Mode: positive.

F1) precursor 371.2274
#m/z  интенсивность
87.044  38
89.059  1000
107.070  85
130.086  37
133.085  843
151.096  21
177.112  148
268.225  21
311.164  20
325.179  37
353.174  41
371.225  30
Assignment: Tentatively Octaethylene glycol, OCCOCCOCCOCCOCCOCCOCCOCCO (C16H34O9, [M+H]+). Class: Organooxygen compounds. Eluted at 364 s.
Structure candidates for C16H34O9 [M+H]+, most likely first: Octaethylene glycol, OCCOCCOCCOCCOCCOCCOCCOCCO (0.57) | something else (0.43)
Peak formulas, by exact mass: 89.059 = C4H9O2+ | 107.070 = C4H11O3+ | 177.112 = C8H17O4+ | 371.225 = C16H35O9+ precursor

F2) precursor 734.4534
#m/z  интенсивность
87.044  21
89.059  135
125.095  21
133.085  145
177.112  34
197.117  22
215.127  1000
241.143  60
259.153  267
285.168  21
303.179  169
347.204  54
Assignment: Ion C33H68NO16+, likely [M+NH4]+ of C33H64O16; structure open. Eluted at 373 s.
Peak formulas, by exact mass: 89.059 = C4H9O2+ | 215.127 = C11H19O4+ | 241.143 = C13H21O4+ | 259.153 = C13H23O5+ | 303.179 = C15H27O6+ | 347.204 = C17H31O7+

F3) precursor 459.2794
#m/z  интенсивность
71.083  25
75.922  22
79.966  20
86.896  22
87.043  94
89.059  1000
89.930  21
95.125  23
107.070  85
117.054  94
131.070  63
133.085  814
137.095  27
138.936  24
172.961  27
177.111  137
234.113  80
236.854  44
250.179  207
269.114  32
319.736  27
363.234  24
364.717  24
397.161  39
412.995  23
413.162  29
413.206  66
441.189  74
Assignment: Tentatively decaethylene glycol, OCCOCCOCCOCCOCCOCCOCCOCCOCCOCCO (C20H42O11, [M+H]+). Class: Organooxygen compounds. Eluted at 322 s.
Structure candidates for C20H42O11 [M+H]+, most likely first: decaethylene glycol, OCCOCCOCCOCCOCCOCCOCCOCCOCCOCCO (0.69) | something else (0.31)
Peak formulas, by exact mass: 87.043 = C4H7O2+ | 89.059 = C4H9O2+ | 107.070 = C4H11O3+ | 117.054 = C5H9O3+ | 131.070 = C6H11O3+ | 177.111 = C8H17O4+

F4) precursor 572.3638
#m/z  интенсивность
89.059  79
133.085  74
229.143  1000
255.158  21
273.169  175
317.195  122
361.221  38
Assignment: Tentatively O=C(CCCCCCCCC(=O)OCCOCCOCCOCCO)OCCOCCOCCOCCO (C26H50O12, [M+NH4]+). Eluted at 386 s.
Structure candidates for C26H50O12 [M+NH4]+, most likely first: O=C(CCCCCCCCC(=O)OCCOCCOCCOCCO)OCCOCCOCCOCCO (0.67) | something else (0.33)
Peak formulas, by exact mass: 89.059 = C4H9O2+ | 229.143 = C12H21O4+ | 273.169 = C14H25O5+

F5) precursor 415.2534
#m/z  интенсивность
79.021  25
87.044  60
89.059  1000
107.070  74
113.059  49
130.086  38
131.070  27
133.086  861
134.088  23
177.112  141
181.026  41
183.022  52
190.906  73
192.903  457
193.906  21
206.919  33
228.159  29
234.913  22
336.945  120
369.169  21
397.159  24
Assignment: Tentatively Nonaethylene glycol, OCCOCCOCCOCCOCCOCCOCCOCCOCCO (C18H38O10, [M+H]+). Eluted at 340 s.
Structure candidates for C18H38O10 [M+H]+, most likely first: Nonaethylene glycol, OCCOCCOCCOCCOCCOCCOCCOCCOCCO (0.56) | something else (0.44)
Peak formulas, by exact mass: 87.044 = C4H7O2+ | 89.059 = C4H9O2+ | 107.070 = C4H11O3+ | 113.059 = C6H9O2+ | 177.112 = C8H17O4+

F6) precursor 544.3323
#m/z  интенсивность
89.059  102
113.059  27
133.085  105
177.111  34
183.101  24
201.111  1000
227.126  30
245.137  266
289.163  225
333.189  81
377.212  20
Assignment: Tentatively O=C(CCCCCCC(=O)OCCOCCOCCOCCO)OCCOCCOCCOCCO (C24H46O12, [M+NH4]+). Class: Fatty Acyls. Eluted at 327 s.
Structure candidates for C24H46O12 [M+NH4]+, most likely first: O=C(CCCCCCC(=O)OCCOCCOCCOCCO)OCCOCCOCCOCCO (0.61) | something else (0.39)
Peak formulas, by exact mass: 89.059 = C4H9O2+ | 201.111 = C10H17O4+ | 245.137 = C12H21O5+ | 289.163 = C14H25O6+

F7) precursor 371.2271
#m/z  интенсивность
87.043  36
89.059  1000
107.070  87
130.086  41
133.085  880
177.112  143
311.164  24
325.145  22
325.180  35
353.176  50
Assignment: Tentatively Octaethylene glycol, OCCOCCOCCOCCOCCOCCOCCOCCO (C16H34O9, [M+H]+). Class: Organooxygen compounds. Eluted at 341 s.
Structure candidates for C16H34O9 [M+H]+, most likely first: Octaethylene glycol, OCCOCCOCCOCCOCCOCCOCCOCCO (0.57) | something else (0.43)
Peak formulas, by exact mass: 89.059 = C4H9O2+ | 107.070 = C4H11O3+ | 177.112 = C8H17O4+

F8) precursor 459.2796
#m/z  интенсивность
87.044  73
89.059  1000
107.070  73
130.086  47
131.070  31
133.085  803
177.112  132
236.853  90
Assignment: [M+H]+ of C20H42O11, probably decaethylene glycol, OCCOCCOCCOCCOCCOCCOCCOCCOCCOCCO. Eluted at 348 s.
Structure candidates for C20H42O11 [M+H]+, most likely first: decaethylene glycol, OCCOCCOCCOCCOCCOCCOCCOCCOCCOCCO (0.71) | something else (0.29)
Peak formulas, by exact mass: 87.044 = C4H7O2+ | 89.059 = C4H9O2+ (*CCOCCO) | 107.070 = C4H11O3+ (*OCCOCCO) | 177.112 = C8H17O4+ (*CCOCCOCCOCCO)

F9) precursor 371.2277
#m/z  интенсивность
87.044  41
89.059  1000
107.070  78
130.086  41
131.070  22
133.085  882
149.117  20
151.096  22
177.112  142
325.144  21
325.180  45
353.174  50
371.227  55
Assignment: Tentatively Octaethylene glycol, OCCOCCOCCOCCOCCOCCOCCOCCO (C16H34O9, [M+H]+). Class: Organooxygen compounds. Eluted at 368 s.
Structure candidates for C16H34O9 [M+H]+, most likely first: Octaethylene glycol, OCCOCCOCCOCCOCCOCCOCCOCCO (0.56) | something else (0.44)
Peak formulas, by exact mass: 87.044 = C4H7O2+ | 89.059 = C4H9O2+ | 107.070 = C4H11O3+ | 177.112 = C8H17O4+ | 371.227 = C16H35O9+ precursor

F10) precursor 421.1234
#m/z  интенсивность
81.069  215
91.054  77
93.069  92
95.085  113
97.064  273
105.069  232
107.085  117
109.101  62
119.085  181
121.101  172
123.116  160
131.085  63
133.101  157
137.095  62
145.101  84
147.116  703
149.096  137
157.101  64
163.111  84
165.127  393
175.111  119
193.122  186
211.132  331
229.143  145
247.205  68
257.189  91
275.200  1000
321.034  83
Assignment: Low-mass fragments fit 165.127 C11H17O+, 163.111 C11H15O+, 157.101 C12H13+, 149.096 C10H13O+, 147.116 C11H15+, 145.101 C11H13+, 137.095 C9H13O+, 131.085 C10H11+, 123.116 C9H15+, 121.101 C9H13+, 119.085 C9H11+, 109.101 C8H13+, 107.085 C8H11+, 105.069 C8H9+, 97.064 C6H9O+, 95.085 C7H11+, 93.069 C7H9+, 91.054 C7H7+, 81.069 C6H9+. Eluted at 523 s.

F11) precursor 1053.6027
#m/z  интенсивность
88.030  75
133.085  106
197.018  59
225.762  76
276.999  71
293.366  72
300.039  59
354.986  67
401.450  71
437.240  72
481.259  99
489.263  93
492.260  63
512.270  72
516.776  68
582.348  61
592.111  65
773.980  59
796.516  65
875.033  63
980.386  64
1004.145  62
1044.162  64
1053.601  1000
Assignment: Ion formula probably C46H94NaO24+. This ion alone may not settle the call. Eluted at 312 s.

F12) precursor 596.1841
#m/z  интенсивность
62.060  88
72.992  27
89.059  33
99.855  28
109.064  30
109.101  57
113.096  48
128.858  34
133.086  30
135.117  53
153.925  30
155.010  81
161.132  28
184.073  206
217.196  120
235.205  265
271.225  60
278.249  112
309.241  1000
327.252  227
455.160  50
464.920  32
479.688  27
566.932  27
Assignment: Low-mass fragments fit 135.117 C10H15+, 109.101 C8H13+, 62.060 C2H8NO+. Eluted at 482 s.

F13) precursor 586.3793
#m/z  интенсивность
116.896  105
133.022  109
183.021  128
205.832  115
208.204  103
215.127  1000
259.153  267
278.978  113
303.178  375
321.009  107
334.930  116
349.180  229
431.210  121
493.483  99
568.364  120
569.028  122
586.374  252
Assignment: Ion formula C27H56NO12+; adduct and structure open. A better scan would help confirm this. Eluted at 357 s.

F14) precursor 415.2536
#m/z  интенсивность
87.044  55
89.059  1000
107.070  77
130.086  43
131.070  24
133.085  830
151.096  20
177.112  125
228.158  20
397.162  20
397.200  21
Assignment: Tentatively Nonaethylene glycol, OCCOCCOCCOCCOCCOCCOCCOCCOCCO (C18H38O10, [M+H]+). Class: Organooxygen compounds. Eluted at 373 s.
Structure candidates for C18H38O10 [M+H]+, most likely first: Nonaethylene glycol, OCCOCCOCCOCCOCCOCCOCCOCCOCCO (0.59) | something else (0.41)
Peak formulas, by exact mass: 87.044 = C4H7O2+ | 89.059 = C4H9O2+ | 107.070 = C4H11O3+ | 177.112 = C8H17O4+

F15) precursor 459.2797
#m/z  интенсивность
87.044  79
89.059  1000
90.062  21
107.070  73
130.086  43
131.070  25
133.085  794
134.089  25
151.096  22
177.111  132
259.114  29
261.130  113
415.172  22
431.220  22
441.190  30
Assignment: Tentatively decaethylene glycol, OCCOCCOCCOCCOCCOCCOCCOCCOCCOCCO (C20H42O11, [M+H]+). Class: Organooxygen compounds. Eluted at 329 s.
Structure candidates for C20H42O11 [M+H]+, most likely first: decaethylene glycol, OCCOCCOCCOCCOCCOCCOCCOCCOCCOCCO (0.70) | something else (0.30)
Peak formulas, by exact mass: 87.044 = C4H7O2+ | 89.059 = C4H9O2+ | 107.070 = C4H11O3+ | 177.111 = C8H17O4+

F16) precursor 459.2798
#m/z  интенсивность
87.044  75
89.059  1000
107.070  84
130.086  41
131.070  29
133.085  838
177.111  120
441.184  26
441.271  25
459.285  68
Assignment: [M+H]+ of C20H42O11, probably decaethylene glycol, OCCOCCOCCOCCOCCOCCOCCOCCOCCOCCO. Class: Organooxygen compounds. Eluted at 359 s.
Structure candidates for C20H42O11 [M+H]+, most likely first: decaethylene glycol, OCCOCCOCCOCCOCCOCCOCCOCCOCCOCCO (0.71) | something else (0.29)
Peak formulas, by exact mass: 87.044 = C4H7O2+ | 89.059 = C4H9O2+ (*CCOCCO) | 107.070 = C4H11O3+ (*OCCOCCO) | 177.111 = C8H17O4+ (*CCOCCOCCOCCO)

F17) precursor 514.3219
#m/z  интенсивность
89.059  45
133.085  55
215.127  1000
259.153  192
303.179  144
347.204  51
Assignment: Ion C23H48NO11+, likely [M+NH4]+ of C23H44O11; structure open. Eluted at 349 s.
Structure candidates for C23H44O11 [M+NH4]+, most likely first: O=C(O)CCCCCCCC(=O)OCCOCCOCCOCCOCCOCCOCCO (in silico) (0.15) | O=C(CCCCCCCC(=O)OCCOCCOCCOCCO)OCCOCCOCCO (in silico) (0.07) | something else (0.78)
Peak formulas, by exact mass: 89.059 = C4H9O2+ | 215.127 = C11H19O4+ | 259.153 = C13H23O5+

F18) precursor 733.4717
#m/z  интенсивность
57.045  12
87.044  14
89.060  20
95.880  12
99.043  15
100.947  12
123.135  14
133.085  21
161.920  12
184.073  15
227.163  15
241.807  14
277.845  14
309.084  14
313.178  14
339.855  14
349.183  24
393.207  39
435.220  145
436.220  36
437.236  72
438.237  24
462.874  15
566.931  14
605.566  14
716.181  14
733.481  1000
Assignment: Low-mass fragments fit 89.060 C4H9O2+, 87.044 C4H7O2+. Eluted at 508 s.

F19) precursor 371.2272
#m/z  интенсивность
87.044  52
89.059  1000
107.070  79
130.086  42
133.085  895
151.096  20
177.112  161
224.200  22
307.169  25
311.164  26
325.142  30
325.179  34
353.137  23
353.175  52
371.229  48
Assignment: Tentatively Octaethylene glycol, OCCOCCOCCOCCOCCOCCOCCOCCO (C16H34O9, [M+H]+). Class: Organooxygen compounds. Eluted at 353 s.
Structure candidates for C16H34O9 [M+H]+, most likely first: Octaethylene glycol, OCCOCCOCCOCCOCCOCCOCCOCCO (0.56) | something else (0.44)
Peak formulas, by exact mass: 87.044 = C4H7O2+ | 89.059 = C4H9O2+ | 107.070 = C4H11O3+ | 177.112 = C8H17O4+ | 371.229 = C16H35O9+ precursor

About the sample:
Source given for the study: environmental samples
Instrument: LTQ Orbitrap Elite
This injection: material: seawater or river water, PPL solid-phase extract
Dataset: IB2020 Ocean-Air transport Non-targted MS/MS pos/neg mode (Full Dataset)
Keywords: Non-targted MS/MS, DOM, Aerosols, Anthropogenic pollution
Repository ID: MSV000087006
